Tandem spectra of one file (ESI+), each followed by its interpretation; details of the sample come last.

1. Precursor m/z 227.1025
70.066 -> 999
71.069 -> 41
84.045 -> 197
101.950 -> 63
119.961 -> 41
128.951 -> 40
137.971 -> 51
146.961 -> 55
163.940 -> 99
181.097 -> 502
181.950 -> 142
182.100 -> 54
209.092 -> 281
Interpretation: Fragments with one fitting formula: 84.045 C4H6NO+, 70.066 C4H8N+. No formula scored well. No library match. It comes off at 458 s.

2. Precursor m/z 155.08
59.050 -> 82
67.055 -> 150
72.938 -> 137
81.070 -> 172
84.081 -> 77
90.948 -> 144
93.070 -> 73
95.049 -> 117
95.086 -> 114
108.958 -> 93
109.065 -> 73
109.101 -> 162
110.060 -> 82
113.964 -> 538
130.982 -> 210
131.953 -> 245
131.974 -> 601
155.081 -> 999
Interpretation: Fragments with one fitting formula: 110.060 C6H8NO+, 109.065 C7H9O+, 95.049 C6H7O+, 84.081 C5H10N+, 81.070 C6H9+, 59.050 C3H7O+. No formula scored well. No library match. It comes off at 459 s.

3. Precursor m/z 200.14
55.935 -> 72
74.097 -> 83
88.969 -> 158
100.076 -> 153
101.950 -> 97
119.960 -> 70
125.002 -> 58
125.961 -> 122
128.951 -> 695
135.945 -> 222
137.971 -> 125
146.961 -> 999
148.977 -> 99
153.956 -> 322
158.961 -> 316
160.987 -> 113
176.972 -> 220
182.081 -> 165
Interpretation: Reads as inorganic or metal-containing ion. It comes off at 459 s.

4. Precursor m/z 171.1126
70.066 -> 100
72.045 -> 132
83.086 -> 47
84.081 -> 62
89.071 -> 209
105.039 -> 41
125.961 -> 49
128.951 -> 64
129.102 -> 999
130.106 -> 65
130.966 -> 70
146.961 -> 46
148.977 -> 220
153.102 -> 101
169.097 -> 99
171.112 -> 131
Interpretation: Fragments with one fitting formula: 169.097 C8H13N2O2+, 129.102 C6H13N2O+, 89.071 C3H9N2O+, 84.081 C5H10N+, 72.045 C3H6NO+, 70.066 C4H8N+. No formula scored well. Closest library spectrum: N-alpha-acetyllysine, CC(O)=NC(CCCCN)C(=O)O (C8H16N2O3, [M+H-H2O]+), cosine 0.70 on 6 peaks; too weak to name it. It comes off at 460 s.

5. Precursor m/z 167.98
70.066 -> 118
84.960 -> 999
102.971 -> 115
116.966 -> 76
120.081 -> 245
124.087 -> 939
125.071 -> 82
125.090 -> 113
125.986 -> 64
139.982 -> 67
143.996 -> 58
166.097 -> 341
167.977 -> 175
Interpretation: No formula scored well. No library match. It comes off at 461 s.

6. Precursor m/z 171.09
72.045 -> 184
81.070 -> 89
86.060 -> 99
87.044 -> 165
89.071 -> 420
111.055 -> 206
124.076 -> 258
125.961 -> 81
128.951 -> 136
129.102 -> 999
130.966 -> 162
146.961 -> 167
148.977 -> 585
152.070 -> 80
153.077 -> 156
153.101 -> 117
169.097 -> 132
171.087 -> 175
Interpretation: Fragments with one fitting formula: 124.076 C7H10NO+, 86.060 C4H8NO+, 81.070 C6H9+, 72.045 C3H6NO+. No formula scored well. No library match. It comes off at 463 s.

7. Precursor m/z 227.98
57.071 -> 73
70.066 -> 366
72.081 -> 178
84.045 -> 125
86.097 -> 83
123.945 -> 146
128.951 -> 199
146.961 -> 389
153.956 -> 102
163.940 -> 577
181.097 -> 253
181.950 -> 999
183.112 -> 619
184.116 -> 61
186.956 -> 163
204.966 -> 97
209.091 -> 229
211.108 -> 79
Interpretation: Reads as inorganic or metal-containing ion. It comes off at 464 s.

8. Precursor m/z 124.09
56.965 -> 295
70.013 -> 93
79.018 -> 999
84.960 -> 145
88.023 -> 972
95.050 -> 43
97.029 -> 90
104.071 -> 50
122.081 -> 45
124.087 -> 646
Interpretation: No formula scored well. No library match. It comes off at 464 s.

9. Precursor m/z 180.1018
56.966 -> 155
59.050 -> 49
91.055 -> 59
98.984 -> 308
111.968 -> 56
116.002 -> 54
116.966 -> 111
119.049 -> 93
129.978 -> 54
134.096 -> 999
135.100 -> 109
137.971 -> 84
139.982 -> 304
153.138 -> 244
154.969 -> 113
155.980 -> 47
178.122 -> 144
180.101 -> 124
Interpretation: Fragments with one fitting formula: 134.096 C9H12N+, 119.049 C8H7O+, 91.055 C7H7+. No formula scored well. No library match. It comes off at 466 s.

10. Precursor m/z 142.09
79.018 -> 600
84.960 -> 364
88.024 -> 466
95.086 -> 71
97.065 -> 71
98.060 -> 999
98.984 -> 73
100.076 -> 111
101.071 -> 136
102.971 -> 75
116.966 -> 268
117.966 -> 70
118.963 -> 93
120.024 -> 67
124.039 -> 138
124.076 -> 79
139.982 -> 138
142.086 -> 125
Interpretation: No formula scored well. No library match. It comes off at 467 s.

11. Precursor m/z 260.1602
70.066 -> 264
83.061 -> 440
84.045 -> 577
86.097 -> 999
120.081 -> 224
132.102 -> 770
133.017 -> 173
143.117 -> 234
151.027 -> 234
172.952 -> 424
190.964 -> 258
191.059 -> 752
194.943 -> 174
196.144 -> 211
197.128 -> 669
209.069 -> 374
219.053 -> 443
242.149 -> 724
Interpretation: Fragments with one fitting formula: 120.081 C8H10N+, 86.097 C5H12N+, 84.045 C4H6NO+, 83.061 C4H7N2+, 70.066 C4H8N+. No formula scored well. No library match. It comes off at 469 s.

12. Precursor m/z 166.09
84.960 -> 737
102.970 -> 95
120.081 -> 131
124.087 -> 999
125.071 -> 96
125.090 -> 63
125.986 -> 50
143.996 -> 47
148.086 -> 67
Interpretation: No formula scored well. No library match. It comes off at 469 s.

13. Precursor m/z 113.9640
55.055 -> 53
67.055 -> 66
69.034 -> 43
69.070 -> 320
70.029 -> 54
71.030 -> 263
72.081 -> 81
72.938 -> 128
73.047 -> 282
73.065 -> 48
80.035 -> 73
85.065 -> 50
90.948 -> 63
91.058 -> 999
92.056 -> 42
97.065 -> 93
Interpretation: No formula scored well. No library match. It comes off at 470 s.

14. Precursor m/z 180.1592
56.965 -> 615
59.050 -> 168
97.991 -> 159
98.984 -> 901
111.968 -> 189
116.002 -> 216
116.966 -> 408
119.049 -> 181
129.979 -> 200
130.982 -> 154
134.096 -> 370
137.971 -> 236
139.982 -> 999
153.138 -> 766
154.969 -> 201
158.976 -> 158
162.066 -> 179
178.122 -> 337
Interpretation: No formula scored well. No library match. It comes off at 470 s.

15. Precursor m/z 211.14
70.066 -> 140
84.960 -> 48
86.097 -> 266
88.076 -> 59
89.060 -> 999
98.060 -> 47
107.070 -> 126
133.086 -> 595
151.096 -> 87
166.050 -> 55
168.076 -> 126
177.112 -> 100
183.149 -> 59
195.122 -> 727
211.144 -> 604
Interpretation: No formula scored well. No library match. It comes off at 475 s.

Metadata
Species: Nostoc punctiforme
Mass spectrometer: Q Exactive
Preparation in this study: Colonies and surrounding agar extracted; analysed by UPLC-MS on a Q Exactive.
Genotype: pks2 knockout
Strain: ATCC 29133 (PCC 73102)
Medium: BG11 agar (with nitrogen)
Extract: colony and surrounding agar
Project: Nostoc punctiforme ATCC 29133
Accession: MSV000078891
